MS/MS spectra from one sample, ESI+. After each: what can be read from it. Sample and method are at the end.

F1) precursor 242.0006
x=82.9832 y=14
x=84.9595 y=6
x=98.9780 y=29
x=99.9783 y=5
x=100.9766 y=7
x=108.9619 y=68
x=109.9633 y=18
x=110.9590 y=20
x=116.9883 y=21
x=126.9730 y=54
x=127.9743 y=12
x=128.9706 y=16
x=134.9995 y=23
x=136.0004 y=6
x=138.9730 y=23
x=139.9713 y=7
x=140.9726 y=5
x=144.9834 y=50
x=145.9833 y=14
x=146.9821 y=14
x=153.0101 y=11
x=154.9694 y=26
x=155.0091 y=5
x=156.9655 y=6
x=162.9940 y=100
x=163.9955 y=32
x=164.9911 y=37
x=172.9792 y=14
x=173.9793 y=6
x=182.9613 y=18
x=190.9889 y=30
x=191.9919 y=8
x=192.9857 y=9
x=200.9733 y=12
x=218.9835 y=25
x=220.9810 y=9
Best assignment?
Reads as inorganic or metal-containing ion. Elutes at 12 s.

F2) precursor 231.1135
x=84.9586 y=5
x=91.0549 y=7 [C7H7+ (loss of C6H8N2O2)]
x=115.0520 y=10
x=117.0676 y=8
x=118.0659 y=9 [C8H8N+ (loss of C5H7NO2)]
x=130.0644 y=26 [C9H8N+ indolylmethyl (quinolinium)]
x=131.0649 y=3
x=141.0661 y=4 [C6H9N2O2+ (loss of C7H6)]
x=142.0633 y=4
x=143.0723 y=100 [C10H9N+•]
x=144.0781 y=15
x=146.0608 y=10 [C9H8NO+ (loss of C4H7NO)]
x=154.0658 y=15 [C11H8N+ (loss of C2H7NO2)]
x=156.0801 y=21 [C11H10N+ (loss of C2H5NO2)]
x=157.0883 y=23 [C11H11N+•]
x=158.0955 y=50 [C11H12N+ (loss of C2H3NO2)]
x=167.0735 y=10 [C12H9N+•]
x=168.0800 y=29 [C12H10N+ (loss of CH5NO2)]
x=169.0852 y=9
x=171.0880 y=3
x=188.0718 y=3
What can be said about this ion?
Likely Tetrahydroharman-3-carboxylic acid, CC1NC(C(=O)O)Cc2c1[nH]c1ccccc21 (C13H14N2O2, [M+H]+). Class: Harmala alkaloids. Elutes at 119 s.
Chance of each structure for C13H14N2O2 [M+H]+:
  Tetrahydroharman-3-carboxylic acid, CC1NC(C(=O)O)Cc2c1[nH]c1ccccc21 (0.72)
  CC1c2c([nH]c3ccccc23)CNC1C(=O)O (0.04)
  none of these (0.24)

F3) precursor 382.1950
x=70.0666 y=5
x=72.0818 y=9
x=84.0804 y=11 [C5H10N+]
x=86.0966 y=17 [C5H12N+]
x=87.0539 y=6
x=102.0551 y=5 [C4H8NO2+]
x=110.0703 y=14
x=115.0857 y=5 [C5H11N2O+]
x=120.0786 y=8 [C6H11NNa+]
x=126.0550 y=6 [C6H8NO2+]
x=129.1021 y=8 [C6H13N2O+]
x=136.0771 y=12
x=156.0756 y=21
x=163.0341 y=6 [C4H7N2O5+]
x=165.0532 y=23
x=167.0720 y=6
x=173.0943 y=8 [C10H14NaO+]
x=173.1289 y=100 [C8H17N2O2+]
x=174.1286 y=7 [C12H16N+]
x=182.0845 y=12 [C12H10N2+•]
x=184.0733 y=5
x=185.1628 y=6
x=192.0792 y=7
x=201.0300 y=5
x=201.1241 y=15
x=227.0783 y=5
x=227.1022 y=6 [C10H15N2O4+ (loss of C6H14NNaO2)]
x=265.1185 y=5 [C13H17N2O4+ (loss of C3H12NNaO2)]
x=281.1284 y=5
x=283.0697 y=8
x=295.1681 y=6
x=298.1076 y=5
x=313.1380 y=5 [C12H22N2NaO6+ (loss of C4H7N)]
x=339.2180 y=5
x=346.1364 y=5
x=380.1411 y=5
Annotation?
Best ion formula, uncertain: C16H29N3NaO6+. Another ion of the same compound would help confirm this. Elutes at 155 s.

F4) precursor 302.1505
x=68.0501 y=4 [C4H6N+]
x=70.0653 y=15 [C4H8N+]
x=84.0798 y=6 [C5H10N+]
x=86.0965 y=5 [C5H12N+]
x=98.9753 y=3
x=114.0538 y=7
x=115.0546 y=11 [C9H7+ (loss of C7H13N3O3)]
x=116.0701 y=3
x=117.0559 y=14
x=125.0700 y=10 [C6H9N2O+ (loss of C10H11NO2)]
x=130.0650 y=32 [C9H8N+ (loss of C7H12N2O3)]
x=132.0805 y=73 [C9H10N+ (loss of C7H10N2O3)]
x=133.0841 y=10
x=141.0676 y=4
x=142.0644 y=25 [C10H8N+ (loss of C6H12N2O3)]
x=143.0706 y=3
x=144.0807 y=6 [C10H10N+ (loss of C6H10N2O3)]
x=159.0910 y=100 [C10H11N2+ (loss of C6H9NO3)]
x=160.0944 y=17
x=170.0608 y=16 [C11H8NO+ (loss of C5H12N2O2)]
x=212.0739 y=3
Identity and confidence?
[M+H]+ of C16H19N3O3; probably trp-pro, NC(Cc1c[nH]c2ccccc12)C(=O)N1CCCC1C(=O)O or a near isomer. Elutes at 171 s.
Chance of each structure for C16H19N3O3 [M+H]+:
  trp-pro, NC(Cc1c[nH]c2ccccc12)C(=O)N1CCCC1C(=O)O (0.82)
  none of these (0.18)

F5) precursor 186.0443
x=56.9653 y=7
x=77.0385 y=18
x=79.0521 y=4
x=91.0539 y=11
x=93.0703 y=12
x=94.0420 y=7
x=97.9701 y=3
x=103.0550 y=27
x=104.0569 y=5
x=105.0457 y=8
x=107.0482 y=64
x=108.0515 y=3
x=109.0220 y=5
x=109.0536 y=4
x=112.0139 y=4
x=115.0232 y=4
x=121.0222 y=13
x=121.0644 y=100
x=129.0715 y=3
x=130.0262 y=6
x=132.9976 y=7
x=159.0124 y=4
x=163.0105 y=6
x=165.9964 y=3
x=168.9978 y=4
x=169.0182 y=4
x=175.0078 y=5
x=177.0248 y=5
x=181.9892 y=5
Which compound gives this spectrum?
Low-mass fragments fit 121.0644 C8H9O+, 77.0385 C6H5+. Formula: undetermined. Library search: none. Elutes at 176 s.

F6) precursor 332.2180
x=60.0437 y=10 [C2H6NO+]
x=81.0687 y=8
x=82.0657 y=8 [C5H8N+]
x=84.0819 y=18
x=85.0299 y=6
x=86.0971 y=100 [C5H12N+]
x=87.0555 y=11 [C3H7N2O+]
x=87.0986 y=16
x=103.0532 y=8 [C8H7+]
x=108.0772 y=7
x=128.1075 y=32 [C7H14NO+]
x=152.0659 y=6 [C3H10N3O4+ (loss of C12H20O)]
x=157.0635 y=7
x=160.0760 y=6 [C10H10NO+ (loss of C5H20N2O4)]
x=163.0375 y=8
x=173.1301 y=95
x=174.1304 y=8
x=177.0778 y=6
x=179.0700 y=6 [C10H11O3+ (loss of C5H19N3O2)]
x=182.0547 y=9
x=189.1020 y=6
x=190.0474 y=6
x=194.0857 y=7
x=199.0742 y=5
x=202.1196 y=7
x=203.0989 y=7
x=204.0982 y=10 [C7H14N3O4+ (loss of C8H16O)]
x=205.0181 y=7
x=214.0859 y=6
x=223.0283 y=11
x=236.1295 y=5
x=243.1112 y=7
x=267.1086 y=6
x=269.1238 y=6
x=273.1350 y=7
Identity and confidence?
Best ion formula, uncertain: C15H30N3O5+. This scan alone may not settle the call. Elutes at 178 s.
Chance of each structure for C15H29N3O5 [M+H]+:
  Ser-Ile-Ile, CCC(C)C(NC(=O)C(NC(=O)C(N)CO)C(C)CC)C(=O)O (0.10)
  Ser-Ile-Leu, CCC(C)C(NC(=O)C(N)CO)C(=O)NC(CC(C)C)C(=O)O (0.07)
  Ser-Leu-Leu, CC(C)CC(NC(=O)C(CC(C)C)NC(=O)C(N)CO)C(=O)O (0.03)
  none of these (0.80)

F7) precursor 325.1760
x=70.0678 y=3
x=84.0435 y=7 [C4H6NO+]
x=84.0844 y=4
x=122.0605 y=4 [C7H8NO+]
x=124.0755 y=13 [C7H10NO+]
x=129.1008 y=4
x=136.0758 y=91 [C8H10NO+ (loss of C8H15NO4)]
x=137.0803 y=7
x=164.0701 y=100 [C9H10NO2+ (loss of C7H15NO3)]
x=165.0756 y=9
x=166.0753 y=4
x=182.0804 y=10 [C9H12NO3+ (loss of C7H13NO2)]
x=186.0479 y=3
x=285.1266 y=3
Identity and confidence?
Best ion formula, uncertain: C16H25N2O5+. This spectrum alone may not be enough to confirm it. Elutes at 191 s.

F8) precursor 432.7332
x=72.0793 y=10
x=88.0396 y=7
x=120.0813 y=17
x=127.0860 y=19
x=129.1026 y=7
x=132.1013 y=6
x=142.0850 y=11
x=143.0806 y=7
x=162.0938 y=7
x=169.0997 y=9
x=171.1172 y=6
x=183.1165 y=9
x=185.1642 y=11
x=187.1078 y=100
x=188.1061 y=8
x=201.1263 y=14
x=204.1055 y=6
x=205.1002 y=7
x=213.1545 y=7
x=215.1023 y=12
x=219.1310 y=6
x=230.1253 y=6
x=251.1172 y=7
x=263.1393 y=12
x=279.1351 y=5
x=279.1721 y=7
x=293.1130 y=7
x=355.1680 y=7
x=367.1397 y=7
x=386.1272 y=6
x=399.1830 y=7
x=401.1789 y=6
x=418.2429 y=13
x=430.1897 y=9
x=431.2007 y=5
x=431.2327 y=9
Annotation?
Low-mass fragments fit 171.1172 C13H15+, 129.1026 C6H13N2O+, 120.0813 C8H10N+, 88.0396 C3H6NO2+. Possible markers: 120.0813 (phenylalanine immonium). Formula: undetermined. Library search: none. Elutes at 197 s.

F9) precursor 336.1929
x=84.0784 y=9
x=86.0956 y=7 [C5H12N+]
x=107.0497 y=6 [C7H7O+]
x=110.0546 y=7
x=110.0685 y=7
x=120.0810 y=100 [C8H10N+]
x=136.0744 y=13
x=140.1064 y=10 [C8H14NO+ (loss of C9H12N2O3)]
x=148.0390 y=6 [C8H6NO2+ (loss of C9H20N2O2)]
x=157.0802 y=5
x=168.1016 y=6 [C9H14NO2+ (loss of C8H12N2O2)]
x=177.1025 y=10 [C10H13N2O+ (loss of C7H13NO3)]
x=220.0910 y=7
x=226.0731 y=7
x=228.1317 y=6
Annotation?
[M+H]+ of C17H25N3O4; a weak lead is Phe-Ile-Gly, CCC(C)C(NC(=O)C(N)Cc1ccccc1)C(=O)NCC(=O)O or something close to it. Elutes at 199 s.
Chance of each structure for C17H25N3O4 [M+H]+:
  Phe-Leu-Gly, CC(C)CC(NC(=O)C(N)Cc1ccccc1)C(=O)NCC(=O)O (0.11)
  Phe-Ile-Gly, CCC(C)C(NC(=O)C(N)Cc1ccccc1)C(=O)NCC(=O)O (0.10)
  none of these (0.79)

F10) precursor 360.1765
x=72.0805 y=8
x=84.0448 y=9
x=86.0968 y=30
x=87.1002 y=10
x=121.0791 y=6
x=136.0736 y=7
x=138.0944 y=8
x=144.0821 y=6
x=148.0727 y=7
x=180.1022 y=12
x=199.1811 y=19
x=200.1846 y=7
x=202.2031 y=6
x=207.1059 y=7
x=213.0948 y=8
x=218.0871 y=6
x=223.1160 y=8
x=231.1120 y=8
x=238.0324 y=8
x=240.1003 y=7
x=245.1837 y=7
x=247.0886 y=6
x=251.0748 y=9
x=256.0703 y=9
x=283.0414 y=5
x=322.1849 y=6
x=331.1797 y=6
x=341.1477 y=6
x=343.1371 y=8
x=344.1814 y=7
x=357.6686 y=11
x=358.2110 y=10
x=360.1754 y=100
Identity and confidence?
Low-mass fragments fit 86.0968 C5H12N+, 84.0448 C4H6NO+, 72.0805 C4H10N+. Possible markers: 86.0968 (leucine or isoleucine immonium), 84.0448 (glutamate or glutamine fragment). Formula: undetermined. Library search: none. Elutes at 207 s.

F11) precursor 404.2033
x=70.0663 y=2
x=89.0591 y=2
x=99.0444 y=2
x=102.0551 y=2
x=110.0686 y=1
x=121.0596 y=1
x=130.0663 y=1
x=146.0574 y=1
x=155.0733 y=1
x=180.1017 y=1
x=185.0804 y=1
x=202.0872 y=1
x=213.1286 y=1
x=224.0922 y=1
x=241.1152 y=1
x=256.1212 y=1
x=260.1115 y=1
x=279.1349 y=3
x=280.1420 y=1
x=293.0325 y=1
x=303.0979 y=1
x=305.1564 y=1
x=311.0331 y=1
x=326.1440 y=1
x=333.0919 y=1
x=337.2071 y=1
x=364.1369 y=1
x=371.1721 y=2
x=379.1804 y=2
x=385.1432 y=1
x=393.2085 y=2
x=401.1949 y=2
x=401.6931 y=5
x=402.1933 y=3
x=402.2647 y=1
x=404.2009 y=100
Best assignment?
Low-mass fragments fit 102.0551 C4H8NO2+, 99.0444 C5H7O2+, 89.0591 C4H9O2+. Possible markers: 89.0591 (polyethylene glycol unit). Formula: undetermined. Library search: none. Elutes at 215 s.

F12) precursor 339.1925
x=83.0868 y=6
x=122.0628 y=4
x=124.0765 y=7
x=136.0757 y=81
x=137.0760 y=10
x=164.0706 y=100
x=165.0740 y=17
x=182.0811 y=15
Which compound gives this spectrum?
Low-mass fragments fit 136.0757 C8H10NO+. Possible markers: 136.0757 (tyrosine immonium). Formula candidates: C17H27N2O5+ (score 0.28, explains 47%). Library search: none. Elutes at 220 s.

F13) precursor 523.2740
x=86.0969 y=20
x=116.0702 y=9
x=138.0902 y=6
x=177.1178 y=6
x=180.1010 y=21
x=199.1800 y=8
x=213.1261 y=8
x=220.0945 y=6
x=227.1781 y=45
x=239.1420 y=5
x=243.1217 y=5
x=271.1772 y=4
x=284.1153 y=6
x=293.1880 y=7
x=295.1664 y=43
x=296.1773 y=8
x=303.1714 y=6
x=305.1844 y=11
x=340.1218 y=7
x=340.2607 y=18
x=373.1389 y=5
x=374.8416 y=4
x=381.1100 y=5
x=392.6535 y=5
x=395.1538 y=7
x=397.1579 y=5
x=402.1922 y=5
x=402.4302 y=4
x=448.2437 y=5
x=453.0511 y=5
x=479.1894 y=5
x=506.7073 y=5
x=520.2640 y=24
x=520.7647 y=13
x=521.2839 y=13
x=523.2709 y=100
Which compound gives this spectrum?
Low-mass fragments fit 116.0702 C5H10NO2+, 86.0969 C5H12N+. Possible markers: 86.0969 (leucine or isoleucine immonium). Formula: undetermined. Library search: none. Elutes at 220 s.

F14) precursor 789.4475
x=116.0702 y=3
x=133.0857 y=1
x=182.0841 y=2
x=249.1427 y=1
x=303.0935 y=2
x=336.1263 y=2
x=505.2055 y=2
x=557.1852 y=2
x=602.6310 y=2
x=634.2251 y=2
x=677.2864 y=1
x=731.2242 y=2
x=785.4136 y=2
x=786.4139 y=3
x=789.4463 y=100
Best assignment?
Best ion formula, uncertain: C34H70NaO18+. This scan alone may not settle the call. Elutes at 222 s.

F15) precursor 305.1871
x=67.0555 y=9
x=93.0698 y=3
x=94.0661 y=3
x=95.0860 y=12 [C7H11+]
x=96.0834 y=4
x=106.0646 y=5 [C7H8N+ (loss of C10H17NO3)]
x=108.0805 y=31 [C7H10N+ (loss of C10H15NO3)]
x=109.0843 y=4
x=110.0959 y=4 [C7H12N+ (loss of C10H13NO3)]
x=119.0851 y=3
x=120.0808 y=37 [C8H10N+ (loss of C9H15NO3)]
x=121.0891 y=34 [C8H11N+•]
x=122.0963 y=5 [C8H12N+ (loss of C9H13NO3)]
x=123.0438 y=3
x=123.0676 y=3
x=124.0756 y=35 [C7H10NO+ (loss of C10H15NO2)]
x=134.0948 y=6
x=138.0910 y=21 [C8H12NO+ (loss of C9H13NO2)]
x=162.0912 y=20 [C10H12NO+ (loss of C7H13NO2)]
x=166.0859 y=9 [C9H12NO2+ (loss of C8H13NO)]
x=167.0939 y=4
x=180.1016 y=100 [C10H14NO2+ (loss of C7H11NO)]
x=181.1060 y=9
x=200.1429 y=3
x=231.1264 y=4
x=245.1659 y=10
Annotation?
Best ion formula, uncertain: C17H25N2O3+. Elutes at 222 s.

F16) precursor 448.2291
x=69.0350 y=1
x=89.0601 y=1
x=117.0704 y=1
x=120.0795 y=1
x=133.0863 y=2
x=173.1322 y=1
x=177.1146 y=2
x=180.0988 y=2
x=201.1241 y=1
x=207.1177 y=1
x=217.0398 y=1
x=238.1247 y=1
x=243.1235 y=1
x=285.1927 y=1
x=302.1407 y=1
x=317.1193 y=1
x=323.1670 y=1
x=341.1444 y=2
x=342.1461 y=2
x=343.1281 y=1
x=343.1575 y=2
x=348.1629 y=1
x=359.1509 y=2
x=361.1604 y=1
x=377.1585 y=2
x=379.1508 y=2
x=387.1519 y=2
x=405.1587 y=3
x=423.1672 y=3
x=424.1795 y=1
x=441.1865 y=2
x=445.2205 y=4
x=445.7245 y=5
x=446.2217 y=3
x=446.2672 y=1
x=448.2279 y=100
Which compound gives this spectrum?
Low-mass fragments fit 173.1322 C13H17+, 133.0863 C6H13O3+, 117.0704 C9H9+, 89.0601 C4H9O2+. Possible markers: 133.0863 (polyethylene glycol unit), 89.0601 (polyethylene glycol unit). Formula: undetermined. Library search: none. Elutes at 222 s.

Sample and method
Species: Homo sapiens
MS platform: maXis
Preparation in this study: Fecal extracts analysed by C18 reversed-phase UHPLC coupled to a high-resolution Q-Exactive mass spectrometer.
Clinical group: ulcerative colitis
Material: feces
Project: IBD Severity Part 2 Human Samples
